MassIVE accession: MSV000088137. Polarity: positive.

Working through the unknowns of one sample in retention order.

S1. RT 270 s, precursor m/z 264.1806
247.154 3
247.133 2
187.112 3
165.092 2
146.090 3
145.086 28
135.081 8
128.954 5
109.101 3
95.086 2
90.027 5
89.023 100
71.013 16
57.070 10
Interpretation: Likely dibutyl (s)-malate, CCCCOC(=O)CC(O)C(=O)OCCCC (C12H22O5, [M+NH4]+). (p = 0.72).
Candidates for C12H22O5 [M+NH4]+, with the chance of each: dibutyl (s)-malate, CCCCOC(=O)CC(O)C(=O)OCCCC 0.72; other 0.28
Fragment ions: m/z 57.070 C4H9+ from *CCCC; m/z 71.013 C3H3O2+; m/z 89.023 C3H5O3+; m/z 135.081 C9H11O+; m/z 145.086 C7H13O3+

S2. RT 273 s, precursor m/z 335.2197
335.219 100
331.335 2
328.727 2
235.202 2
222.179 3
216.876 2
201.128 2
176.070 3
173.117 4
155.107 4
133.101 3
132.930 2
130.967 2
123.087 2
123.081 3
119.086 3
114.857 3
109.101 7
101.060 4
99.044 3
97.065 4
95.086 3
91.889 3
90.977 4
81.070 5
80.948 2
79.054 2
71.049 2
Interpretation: Best ion formula, uncertain: C18H32NaO4+. A better scan would help confirm this. (p = 0.87).
Fragment ions: m/z 71.049 C4H7O+; m/z 79.054 C6H7+; m/z 81.070 C6H9+; m/z 95.086 C7H11+; m/z 97.065 C6H9O+; m/z 99.044 C5H7O2+; m/z 101.060 C5H9O2+; m/z 109.101 C8H13+; m/z 119.086 C9H11+; m/z 123.081 C8H11O+; m/z 133.101 C10H13+; m/z 155.107 C9H15O2+; m/z 173.117 C9H17O3+; m/z 335.219 C18H32NaO4+ (precursor)

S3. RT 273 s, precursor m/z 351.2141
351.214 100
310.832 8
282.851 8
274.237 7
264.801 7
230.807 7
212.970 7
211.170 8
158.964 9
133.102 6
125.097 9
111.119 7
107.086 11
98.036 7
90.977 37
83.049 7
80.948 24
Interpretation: Best ion formula, uncertain: C18H32NaO5+. A better scan would help confirm this.

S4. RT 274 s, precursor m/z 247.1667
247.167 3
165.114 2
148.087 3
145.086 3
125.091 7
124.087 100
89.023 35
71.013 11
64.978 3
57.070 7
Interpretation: Ion formula C14H24NaO2+; adduct and structure open. Another ion of the same compound would help confirm this.

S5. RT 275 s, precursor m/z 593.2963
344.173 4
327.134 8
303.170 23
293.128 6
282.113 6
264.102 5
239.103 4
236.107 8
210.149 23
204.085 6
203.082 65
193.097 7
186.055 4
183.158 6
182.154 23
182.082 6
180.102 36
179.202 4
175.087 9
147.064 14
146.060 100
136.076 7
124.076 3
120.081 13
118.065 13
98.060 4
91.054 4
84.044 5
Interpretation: Small ions: 136.076 C8H10NO+, 120.081 C8H10N+, 118.065 C8H8N+. No confident formula. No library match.

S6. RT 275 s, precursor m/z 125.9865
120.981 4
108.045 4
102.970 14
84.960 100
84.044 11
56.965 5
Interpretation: Probably not a sample metabolite as such: calcium adduct ion, CaC3H4NO2+. (p = 0.65)

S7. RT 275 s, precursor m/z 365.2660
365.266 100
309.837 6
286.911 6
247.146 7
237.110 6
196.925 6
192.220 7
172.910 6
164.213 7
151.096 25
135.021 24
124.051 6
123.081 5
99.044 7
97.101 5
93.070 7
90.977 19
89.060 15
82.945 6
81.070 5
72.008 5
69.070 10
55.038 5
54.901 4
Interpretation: Small ions: 124.051 C5H6N3O+, 123.081 C8H11O+, 99.044 C5H7O2+, 97.101 C7H13+, 93.070 C7H9+, 89.060 C4H9O2+, 81.070 C6H9+, 72.008 C2H2NO2+, 69.070 C5H9+. Commonly read as 89.060 (polyethylene glycol unit), though other structures fit. No confident formula. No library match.

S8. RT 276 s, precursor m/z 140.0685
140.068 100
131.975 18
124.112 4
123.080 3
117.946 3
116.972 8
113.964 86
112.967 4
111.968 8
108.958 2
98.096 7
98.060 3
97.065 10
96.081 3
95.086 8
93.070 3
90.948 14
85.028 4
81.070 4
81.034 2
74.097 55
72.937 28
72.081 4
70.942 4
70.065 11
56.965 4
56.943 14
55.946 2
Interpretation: Small ions: 72.081 C4H10N+, 70.065 C4H8N+. No confident formula. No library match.

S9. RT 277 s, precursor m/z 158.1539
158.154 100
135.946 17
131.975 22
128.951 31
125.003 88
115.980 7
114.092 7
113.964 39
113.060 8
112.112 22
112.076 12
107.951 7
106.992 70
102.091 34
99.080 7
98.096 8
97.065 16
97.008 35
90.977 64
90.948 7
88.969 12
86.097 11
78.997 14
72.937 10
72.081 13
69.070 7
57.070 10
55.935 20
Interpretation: Best ion formula, uncertain: C9H20NO+. Some main peaks are unassigned, so the spectrum may be mixed.

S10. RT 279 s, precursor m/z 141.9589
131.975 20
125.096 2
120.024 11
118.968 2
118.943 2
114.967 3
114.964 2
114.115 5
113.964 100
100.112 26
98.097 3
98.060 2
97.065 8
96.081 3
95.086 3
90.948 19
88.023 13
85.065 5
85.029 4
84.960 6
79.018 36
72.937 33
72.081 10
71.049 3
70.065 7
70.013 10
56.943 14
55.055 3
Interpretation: Probably not a sample metabolite as such: iron adduct ion, FeC3H4NO2+. (p = 0.97)

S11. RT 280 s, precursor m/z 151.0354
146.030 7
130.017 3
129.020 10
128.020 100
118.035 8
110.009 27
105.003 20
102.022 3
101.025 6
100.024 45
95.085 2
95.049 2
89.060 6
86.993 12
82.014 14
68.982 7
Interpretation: Probably not a sample metabolite as such: magnesium adduct ion, MgC5H7N2O2+. (p = 0.79)

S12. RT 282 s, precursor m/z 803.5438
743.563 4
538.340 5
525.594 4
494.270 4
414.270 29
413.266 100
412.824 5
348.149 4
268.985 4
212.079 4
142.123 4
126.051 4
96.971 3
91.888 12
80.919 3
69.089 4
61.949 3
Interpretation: Best ion formula, uncertain: C48H76NaO8+. (p = 0.89).
Fragment ions: m/z 413.266 C24H38NaO4+

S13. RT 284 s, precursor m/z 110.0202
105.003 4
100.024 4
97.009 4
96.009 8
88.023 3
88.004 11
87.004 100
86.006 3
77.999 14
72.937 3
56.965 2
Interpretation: Probably not a sample metabolite as such: magnesium adduct ion, MgC2H4N3O+. A better scan would help confirm this. (p = 0.89)

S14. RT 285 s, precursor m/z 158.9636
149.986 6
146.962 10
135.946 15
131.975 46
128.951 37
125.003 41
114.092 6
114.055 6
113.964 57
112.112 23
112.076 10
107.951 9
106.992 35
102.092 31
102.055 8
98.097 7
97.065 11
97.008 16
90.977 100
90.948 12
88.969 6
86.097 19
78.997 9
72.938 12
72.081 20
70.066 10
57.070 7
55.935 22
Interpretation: Reads as inorganic or metal-containing ion. A better scan would help confirm this. (p = 0.67)

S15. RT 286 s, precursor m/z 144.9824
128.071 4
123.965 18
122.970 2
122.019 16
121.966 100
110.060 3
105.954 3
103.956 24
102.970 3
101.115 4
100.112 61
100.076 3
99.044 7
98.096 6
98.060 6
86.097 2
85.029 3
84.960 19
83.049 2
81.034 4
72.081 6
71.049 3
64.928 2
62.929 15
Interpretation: Reads as inorganic or metal-containing ion. A better scan would help confirm this. (p = 0.78)

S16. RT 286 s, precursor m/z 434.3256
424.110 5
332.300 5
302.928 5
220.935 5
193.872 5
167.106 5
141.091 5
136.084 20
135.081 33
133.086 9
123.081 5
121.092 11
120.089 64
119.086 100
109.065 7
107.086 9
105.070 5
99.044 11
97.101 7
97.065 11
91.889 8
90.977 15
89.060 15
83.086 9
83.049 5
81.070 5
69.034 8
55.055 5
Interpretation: Best ion formula, uncertain: C26H44NO4+. A better scan would help confirm this. (p = 0.80).
Fragment ions: m/z 55.055 C4H7+; m/z 69.034 C4H5O+; m/z 81.070 C6H9+; m/z 83.049 C5H7O+; m/z 83.086 C6H11+; m/z 97.065 C6H9O+; m/z 97.101 C7H13+; m/z 99.044 C5H7O2+; m/z 105.070 C8H9+; m/z 107.086 C8H11+; m/z 109.065 C7H9O+; m/z 119.086 C9H11+; m/z 123.081 C8H11O+; m/z 135.081 C9H11O+; m/z 141.091 C8H13O2+; m/z 167.106 C10H15O2+

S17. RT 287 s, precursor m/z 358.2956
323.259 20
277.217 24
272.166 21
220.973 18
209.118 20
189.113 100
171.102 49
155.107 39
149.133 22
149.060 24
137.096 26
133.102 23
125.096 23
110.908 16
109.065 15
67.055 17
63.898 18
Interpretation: Best ion formula, uncertain: C20H40NO4+. (p = 0.74).
Fragment ions: m/z 67.055 C5H7+; m/z 109.065 C7H9O+; m/z 125.096 C8H13O+; m/z 133.102 C10H13+; m/z 137.096 C9H13O+; m/z 149.060 C9H9O2+; m/z 149.133 C11H17+; m/z 155.107 C9H15O2+; m/z 171.102 C9H15O3+; m/z 189.113 C9H17O4+; m/z 277.217 C18H29O2+ (loss of C2H11NO2); m/z 323.259 C20H35O3+ (loss of H2O + NH3)

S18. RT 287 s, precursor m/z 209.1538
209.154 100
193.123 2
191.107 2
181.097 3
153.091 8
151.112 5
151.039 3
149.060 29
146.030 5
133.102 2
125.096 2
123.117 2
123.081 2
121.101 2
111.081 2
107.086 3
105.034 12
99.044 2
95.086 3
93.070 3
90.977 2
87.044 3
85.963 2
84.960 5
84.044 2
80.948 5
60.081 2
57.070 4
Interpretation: Best ion formula, uncertain: C13H21O2+.

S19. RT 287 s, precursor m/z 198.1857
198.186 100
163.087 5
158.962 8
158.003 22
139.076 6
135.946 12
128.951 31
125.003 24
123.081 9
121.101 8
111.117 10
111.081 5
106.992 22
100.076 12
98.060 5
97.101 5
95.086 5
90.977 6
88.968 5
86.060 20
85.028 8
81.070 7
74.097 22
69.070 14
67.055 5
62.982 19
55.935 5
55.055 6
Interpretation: Ion formula C12H24NO+; adduct and structure open. A better scan would help confirm this.
